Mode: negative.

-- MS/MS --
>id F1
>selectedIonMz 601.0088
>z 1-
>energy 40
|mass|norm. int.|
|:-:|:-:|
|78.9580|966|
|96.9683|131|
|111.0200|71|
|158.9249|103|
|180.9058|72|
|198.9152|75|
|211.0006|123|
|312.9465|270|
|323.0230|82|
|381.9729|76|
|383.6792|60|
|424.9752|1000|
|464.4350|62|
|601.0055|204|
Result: [M+Na-2H]- of C15H22N2O18P2; probably Uridine 5'-diphosphoglucuronic acid, O=C(O)C1OC(OP(=O)(O)OP(=O)(O)OCC2OC(n3ccc(=O)[nH]c3=O)C(O)C2O)C(O)C(O)C1O or a near isomer. This ion alone may not settle the call. Confidence 0.82. RT = 0.7 min

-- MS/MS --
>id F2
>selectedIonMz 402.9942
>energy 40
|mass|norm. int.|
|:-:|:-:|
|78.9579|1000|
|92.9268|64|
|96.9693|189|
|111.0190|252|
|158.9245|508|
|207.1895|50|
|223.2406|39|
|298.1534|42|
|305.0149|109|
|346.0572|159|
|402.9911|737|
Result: Likely Uridine 5'-diphosphate, O=c1ccn(C2OC(COP(=O)(O)OP(=O)(O)O)C(O)C2O)c(=O)[nH]1 (C9H14N2O12P2, [M-H]-). Confidence 0.87. RT = 0.6 min.
Chance of each structure for C9H14N2O12P2 [M-H]-: Uridine 5'-diphosphate, O=c1ccn(C2OC(COP(=O)(O)OP(=O)(O)O)C(O)C2O)c(=O)[nH]1 (87%); something else (13%)

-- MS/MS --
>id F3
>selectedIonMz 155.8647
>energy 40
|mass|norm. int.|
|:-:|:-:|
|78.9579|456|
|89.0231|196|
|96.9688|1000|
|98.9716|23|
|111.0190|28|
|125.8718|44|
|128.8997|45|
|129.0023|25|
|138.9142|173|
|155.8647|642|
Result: Reads as inorganic or metal-containing ion. Confidence 0.80. RT = 1.1 min

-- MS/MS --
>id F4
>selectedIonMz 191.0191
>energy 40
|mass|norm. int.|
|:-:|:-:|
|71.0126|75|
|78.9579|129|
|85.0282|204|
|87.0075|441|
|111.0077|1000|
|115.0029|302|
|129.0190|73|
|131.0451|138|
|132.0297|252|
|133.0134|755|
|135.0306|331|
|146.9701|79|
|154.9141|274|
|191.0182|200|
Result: Fragments: 133.0134 C4H5O5-, 111.0077 C5H3O3-, 87.0075 C3H3O3-. Tentatively Citric acid, O=C(O)CC(O)(CC(=O)O)C(=O)O (C6H8O7, [M-H]-). Confidence 0.60. RT = 0.6 min.
Chance of each structure for C6H8O7 [M-H]-: Citric acid, O=C(O)CC(O)(CC(=O)O)C(=O)O (60%); 4-(carboxymethoxy)-3-hydroxy-4-oxobutanoic acid, O=C(O)COC(=O)C(O)CC(=O)O (8%); 2-(dioxiran-3-ylmethyl)-2-hydroxybutanedioic acid, O=C(O)CC(O)(CC1OO1)C(=O)O (3%); something else (29%)

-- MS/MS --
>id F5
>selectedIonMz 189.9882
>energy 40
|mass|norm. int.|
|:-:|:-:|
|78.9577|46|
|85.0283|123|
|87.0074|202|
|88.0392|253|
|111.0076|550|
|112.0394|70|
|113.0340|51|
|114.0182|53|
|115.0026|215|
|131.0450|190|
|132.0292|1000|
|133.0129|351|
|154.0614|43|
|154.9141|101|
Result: Unassigned. RT = 0.6 min

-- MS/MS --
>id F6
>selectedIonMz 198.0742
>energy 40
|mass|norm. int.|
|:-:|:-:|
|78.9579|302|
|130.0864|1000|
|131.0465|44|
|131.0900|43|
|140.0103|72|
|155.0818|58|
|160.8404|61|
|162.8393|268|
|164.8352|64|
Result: Tentative composition C7H13NNaO4-. This ion alone may not settle the call. Confidence 0.70. RT = 1.2 min

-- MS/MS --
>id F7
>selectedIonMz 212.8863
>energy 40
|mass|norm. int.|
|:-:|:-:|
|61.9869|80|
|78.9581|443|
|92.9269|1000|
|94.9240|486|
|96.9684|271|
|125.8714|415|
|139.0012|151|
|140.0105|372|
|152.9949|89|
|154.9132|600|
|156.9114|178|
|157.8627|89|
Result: Reads as inorganic or metal-containing ion. Confidence 0.80. RT = 1.1 min

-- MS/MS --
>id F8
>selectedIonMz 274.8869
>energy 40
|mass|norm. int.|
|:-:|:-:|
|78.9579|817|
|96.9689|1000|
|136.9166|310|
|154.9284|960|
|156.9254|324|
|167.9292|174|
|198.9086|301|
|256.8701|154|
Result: Reads as inorganic or metal-containing ion. Confidence 0.80. RT = 1.1 min

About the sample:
Source: Homo sapiens
MS platform: Thermo Q Exactive HF-X Orbitrap
Study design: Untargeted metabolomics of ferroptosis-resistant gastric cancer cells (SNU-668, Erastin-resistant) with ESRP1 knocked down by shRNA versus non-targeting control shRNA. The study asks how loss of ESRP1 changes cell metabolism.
Run details: method: negative ion mode; strain: SNU-668 Erastin-resistant; genotype: non-targeting control shRNA; material: gastric cancer cells; sample source: NC6
Title: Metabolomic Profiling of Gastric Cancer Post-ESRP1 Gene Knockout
